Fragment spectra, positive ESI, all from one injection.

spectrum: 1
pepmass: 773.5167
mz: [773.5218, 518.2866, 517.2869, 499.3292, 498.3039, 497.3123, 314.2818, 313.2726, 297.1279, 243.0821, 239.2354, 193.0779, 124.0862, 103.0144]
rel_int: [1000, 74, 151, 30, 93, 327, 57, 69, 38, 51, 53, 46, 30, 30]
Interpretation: Likely siloxane background ion. This scan alone may not settle the call. Retention time: 9.0 min.

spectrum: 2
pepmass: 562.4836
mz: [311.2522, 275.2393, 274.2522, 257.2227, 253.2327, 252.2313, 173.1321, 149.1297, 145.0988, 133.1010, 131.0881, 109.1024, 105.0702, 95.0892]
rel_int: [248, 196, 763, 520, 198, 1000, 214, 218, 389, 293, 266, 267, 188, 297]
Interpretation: Composition C35H64NO4+; not identified further. Retention time: 8.9 min.

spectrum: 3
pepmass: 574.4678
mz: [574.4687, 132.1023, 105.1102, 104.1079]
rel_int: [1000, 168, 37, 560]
annotation: ["C32H64NO7+ (precursor)", "C6H14NO2+", null, "C5H14NO+"]
Interpretation: [M+H]+ of C32H63NO7; a weak lead is CCCCCCCCCCCCCCCCCCCCCC(=O)OCC(O)COC(OCC[N+](C)(C)C)C(=O)[O-] or something close to it. Class: Organonitrogen compounds. Retention time: 8.1 min.
Chance of each structure for C32H63NO7 [M+H]+: CCCCCCCCCCCCCCCCCCCCCC(=O)OCC(O)COC(OCC[N+](C)(C)C)C(=O)[O-] (0.52); other (0.48)

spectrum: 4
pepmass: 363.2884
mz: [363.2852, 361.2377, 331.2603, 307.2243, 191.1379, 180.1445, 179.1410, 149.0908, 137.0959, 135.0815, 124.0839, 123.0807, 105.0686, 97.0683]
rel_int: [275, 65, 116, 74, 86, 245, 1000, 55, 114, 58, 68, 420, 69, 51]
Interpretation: Best ion formula, uncertain: C23H39O3+. This scan alone may not settle the call. Some main peaks are unassigned, so the spectrum may be mixed. Retention time: 8.3 min.

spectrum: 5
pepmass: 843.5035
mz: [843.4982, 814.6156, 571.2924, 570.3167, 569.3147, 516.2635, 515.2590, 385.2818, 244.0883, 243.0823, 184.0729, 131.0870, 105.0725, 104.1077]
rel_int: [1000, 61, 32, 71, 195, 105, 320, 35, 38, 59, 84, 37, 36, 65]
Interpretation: Unknown. Retention time: 8.5 min.

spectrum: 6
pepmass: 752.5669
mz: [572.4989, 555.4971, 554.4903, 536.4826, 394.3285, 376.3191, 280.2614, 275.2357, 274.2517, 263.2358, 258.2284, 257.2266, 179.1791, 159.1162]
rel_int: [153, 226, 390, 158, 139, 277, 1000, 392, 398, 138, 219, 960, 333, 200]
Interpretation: Composition C43H78NO9+; not identified further. This scan alone may not settle the call. Retention time: 8.8 min.

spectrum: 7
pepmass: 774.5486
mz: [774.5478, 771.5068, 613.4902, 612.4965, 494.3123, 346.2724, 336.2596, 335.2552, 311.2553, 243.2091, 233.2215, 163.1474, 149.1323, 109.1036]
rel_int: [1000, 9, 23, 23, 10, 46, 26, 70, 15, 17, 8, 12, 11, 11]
annotation: ["C43H77NNaO9+ (precursor)", null, null, "C37H67NNaO4+ loss of C6H10O5", "C27H44NO7+", "C20H37NNaO2+", null, "C19H36NaO3+", "C17H36NaO3+", null, null, "C12H19+", "C11H17+", null]
Interpretation: Likely the lipid HexCer 37:4;O3 (C43H77NO9, [M+Na]+). This scan alone may not settle the call. Retention time: 8.8 min.

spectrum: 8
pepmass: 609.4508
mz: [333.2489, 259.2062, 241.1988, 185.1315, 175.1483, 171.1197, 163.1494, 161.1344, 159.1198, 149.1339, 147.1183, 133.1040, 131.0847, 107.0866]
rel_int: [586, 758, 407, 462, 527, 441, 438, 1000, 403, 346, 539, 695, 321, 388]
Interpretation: Composition C39H61O5+; not identified further. This scan alone may not settle the call. Retention time: 7.8 min.

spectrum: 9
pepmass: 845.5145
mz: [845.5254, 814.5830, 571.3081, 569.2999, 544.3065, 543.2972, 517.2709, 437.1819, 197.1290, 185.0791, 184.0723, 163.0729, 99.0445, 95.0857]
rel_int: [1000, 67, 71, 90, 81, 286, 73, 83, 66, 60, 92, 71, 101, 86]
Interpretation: By mass alone: 99.0445 C5H7O2+, 95.0857 C7H11+. Retention time: 8.6 min.

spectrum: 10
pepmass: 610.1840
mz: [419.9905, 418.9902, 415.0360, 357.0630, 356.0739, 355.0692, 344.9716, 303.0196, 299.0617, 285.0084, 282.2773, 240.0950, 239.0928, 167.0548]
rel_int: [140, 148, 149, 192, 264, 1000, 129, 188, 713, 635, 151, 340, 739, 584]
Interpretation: Likely siloxane background ion. This scan alone may not settle the call. Retention time: 10.0 min.

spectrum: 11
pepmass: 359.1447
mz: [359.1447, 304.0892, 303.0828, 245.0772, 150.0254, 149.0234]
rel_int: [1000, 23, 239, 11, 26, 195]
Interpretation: Precursor loses C4H8 to 303.0828. Tentative formulas, best first: C15H23N2O8+ 0.53. Under C15H23N2O8+: main product ions: 303.0828 C11H15N2O8+, 245.0772 C9H13N2O6+, 149.0234 C8H5O3+. Retention time: 6.4 min.

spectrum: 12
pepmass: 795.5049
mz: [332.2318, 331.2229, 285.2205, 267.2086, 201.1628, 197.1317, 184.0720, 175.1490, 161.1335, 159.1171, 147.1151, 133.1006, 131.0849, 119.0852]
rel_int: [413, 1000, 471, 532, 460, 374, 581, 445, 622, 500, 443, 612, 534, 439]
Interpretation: By mass alone: 159.1171 C12H15+, 119.0852 C9H11+. Retention time: 7.9 min.

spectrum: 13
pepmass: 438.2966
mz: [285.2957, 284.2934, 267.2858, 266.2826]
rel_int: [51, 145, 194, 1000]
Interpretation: Best ion formula, uncertain: C21H45NO6P+. This scan alone may not settle the call. Retention time: 6.1 min.

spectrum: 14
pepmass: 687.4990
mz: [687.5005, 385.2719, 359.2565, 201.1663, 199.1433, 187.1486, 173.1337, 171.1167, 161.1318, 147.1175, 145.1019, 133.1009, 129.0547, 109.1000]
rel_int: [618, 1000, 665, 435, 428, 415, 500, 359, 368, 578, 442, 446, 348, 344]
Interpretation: Best ion formula, uncertain: C45H67O5+. This scan alone may not settle the call. Retention time: 8.3 min.

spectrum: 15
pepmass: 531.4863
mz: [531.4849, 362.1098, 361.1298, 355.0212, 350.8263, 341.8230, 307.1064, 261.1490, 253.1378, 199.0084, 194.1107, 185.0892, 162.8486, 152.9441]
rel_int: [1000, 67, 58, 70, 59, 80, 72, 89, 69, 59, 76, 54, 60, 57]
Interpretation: Composition C32H64N2NaO2+; not identified further. This ion alone may not settle the call. Retention time: 9.6 min.

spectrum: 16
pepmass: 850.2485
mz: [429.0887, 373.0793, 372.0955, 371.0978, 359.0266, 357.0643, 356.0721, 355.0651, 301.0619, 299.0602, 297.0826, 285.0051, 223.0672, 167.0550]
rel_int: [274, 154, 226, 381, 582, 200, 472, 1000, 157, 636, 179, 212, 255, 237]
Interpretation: Likely siloxane background ion. Retention time: 9.4 min.

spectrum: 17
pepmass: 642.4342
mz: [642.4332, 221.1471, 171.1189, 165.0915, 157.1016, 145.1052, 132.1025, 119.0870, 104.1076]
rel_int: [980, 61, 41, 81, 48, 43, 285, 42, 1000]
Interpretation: By mass alone: 165.0915 C10H13O2+, 132.1025 C6H14NO2+, 104.1076 C5H14NO+. Often a marker: 104.1076 (choline); isomers are possible. Retention time: 6.8 min.

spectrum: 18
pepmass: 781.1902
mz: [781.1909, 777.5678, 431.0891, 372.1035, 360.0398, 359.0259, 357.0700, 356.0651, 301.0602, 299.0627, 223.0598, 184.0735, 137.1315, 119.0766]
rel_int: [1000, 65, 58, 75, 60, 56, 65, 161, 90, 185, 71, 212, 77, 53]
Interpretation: Likely siloxane background ion. This scan alone may not settle the call. Retention time: 9.0 min.

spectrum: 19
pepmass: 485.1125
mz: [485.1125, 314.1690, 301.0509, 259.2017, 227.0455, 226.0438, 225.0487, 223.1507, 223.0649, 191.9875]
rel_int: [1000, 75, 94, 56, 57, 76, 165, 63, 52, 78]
annotation: ["C23H21F3N2NaO3S+ (precursor)", null, "C14H12F3O2S+ loss of C9H9N2NaO", null, null, "C12H7F2NNa+", null, null, null, null]
Interpretation: Best ion formula, uncertain: C23H21F3N2NaO3S+. This ion alone may not settle the call. Retention time: 7.1 min.

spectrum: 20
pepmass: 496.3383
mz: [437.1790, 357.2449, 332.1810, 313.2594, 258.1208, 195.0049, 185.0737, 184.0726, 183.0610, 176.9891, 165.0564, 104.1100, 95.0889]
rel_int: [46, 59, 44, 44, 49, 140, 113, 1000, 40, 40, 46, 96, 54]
annotation: [null, null, null, null, null, "C5H8O6P+", null, "C5H15NO4P+", null, null, null, null, null]
Interpretation: Composition C24H51NO7P+; not identified further. This scan alone may not settle the call. Retention time: 6.0 min.

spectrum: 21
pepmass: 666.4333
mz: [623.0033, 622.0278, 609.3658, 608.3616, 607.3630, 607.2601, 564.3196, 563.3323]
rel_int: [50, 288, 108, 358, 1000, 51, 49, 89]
annotation: [null, null, null, null, "C35H52NaO7+ loss of C3H9N", null, null, null]
Interpretation: [M+Na]+ of C38H61NO7; a weak lead is CCC=CCC=CCC=CCC=CCC=CCC=CCC=CCCCCCC(=O)OCC(O)COC(OCC[N+](C)(C)C)C(=O)[O-] or something close to it. This ion alone may not settle the call. Retention time: 7.1 min.

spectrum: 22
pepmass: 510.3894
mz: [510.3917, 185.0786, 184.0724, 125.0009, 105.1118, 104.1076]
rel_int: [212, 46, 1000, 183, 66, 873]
annotation: ["C26H57NO6P+ (precursor)", null, null, "C2H6O4P+", null, "C5H14NO+"]
Interpretation: Composition C26H57NO6P+; not identified further. Class: Glycerophospholipids. Retention time: 6.7 min.

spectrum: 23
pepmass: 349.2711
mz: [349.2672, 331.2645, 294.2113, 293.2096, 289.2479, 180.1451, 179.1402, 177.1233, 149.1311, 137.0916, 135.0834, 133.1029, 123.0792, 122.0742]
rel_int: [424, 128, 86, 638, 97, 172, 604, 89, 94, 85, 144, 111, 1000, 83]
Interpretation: Precursor loses C4H8 to 293.2096. Retention time: 6.7 min.

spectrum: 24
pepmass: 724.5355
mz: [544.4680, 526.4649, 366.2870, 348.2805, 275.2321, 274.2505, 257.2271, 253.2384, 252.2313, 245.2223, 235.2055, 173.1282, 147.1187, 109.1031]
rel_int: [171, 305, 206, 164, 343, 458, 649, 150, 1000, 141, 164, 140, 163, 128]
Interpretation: Composition C41H74NO9+; not identified further. Retention time: 8.4 min.

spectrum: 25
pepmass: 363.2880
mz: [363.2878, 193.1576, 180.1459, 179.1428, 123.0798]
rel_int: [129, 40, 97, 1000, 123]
annotation: ["C23H39O3+ (precursor)", null, null, "C12H19O+ loss of C11H20O2", "C8H11O+"]
Interpretation: [M+H]+ of C23H38O3; a weak lead is methyl 11-(3,4-dimethyl-5-pentylfuran-2-yl)undec-10-enoate, CCCCCc1oc(C=CCCCCCCCCC(=O)OC)c(C)c1C or something close to it. Class: Fatty Acyls. Retention time: 7.5 min.
Chance of each structure for C23H38O3 [M+H]+: methyl 11-(3,4-dimethyl-5-pentylfuran-2-yl)undec-10-enoate, CCCCCc1oc(C=CCCCCCCCCC(=O)OC)c(C)c1C (0.33); other (0.67)

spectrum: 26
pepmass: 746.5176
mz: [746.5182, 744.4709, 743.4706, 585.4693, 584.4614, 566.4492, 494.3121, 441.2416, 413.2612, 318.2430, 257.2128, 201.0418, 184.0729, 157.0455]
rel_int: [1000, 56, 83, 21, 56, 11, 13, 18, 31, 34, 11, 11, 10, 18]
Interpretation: Best ion formula, uncertain: C41H73NNaO9+. This scan alone may not settle the call. Retention time: 8.4 min.

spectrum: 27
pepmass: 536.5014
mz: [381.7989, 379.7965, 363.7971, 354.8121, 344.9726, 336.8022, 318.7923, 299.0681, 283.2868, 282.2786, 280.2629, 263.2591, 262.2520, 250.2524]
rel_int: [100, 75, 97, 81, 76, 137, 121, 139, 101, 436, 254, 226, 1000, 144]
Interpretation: Best ion formula, uncertain: C34H66NO3+. This scan alone may not settle the call. Retention time: 9.5 min.

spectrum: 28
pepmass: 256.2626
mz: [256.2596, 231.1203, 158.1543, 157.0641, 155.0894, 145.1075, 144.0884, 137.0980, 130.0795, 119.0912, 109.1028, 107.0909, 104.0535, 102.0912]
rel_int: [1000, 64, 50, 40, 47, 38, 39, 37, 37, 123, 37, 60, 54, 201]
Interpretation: By mass alone: 158.1543 C9H20NO+, 102.0912 C5H12NO+. Retention time: 7.2 min.

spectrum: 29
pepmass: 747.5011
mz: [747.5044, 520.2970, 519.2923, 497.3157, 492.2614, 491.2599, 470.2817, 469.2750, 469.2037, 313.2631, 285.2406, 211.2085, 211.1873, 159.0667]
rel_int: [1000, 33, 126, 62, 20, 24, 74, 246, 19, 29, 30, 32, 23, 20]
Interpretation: By mass alone: 159.0667 C8H7N4+. Retention time: 8.9 min.

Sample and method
Source given for the study: Coral
Acquired on: Q Exactive
Run details: material: whole coral
Dataset: Coral Organelles
MassIVE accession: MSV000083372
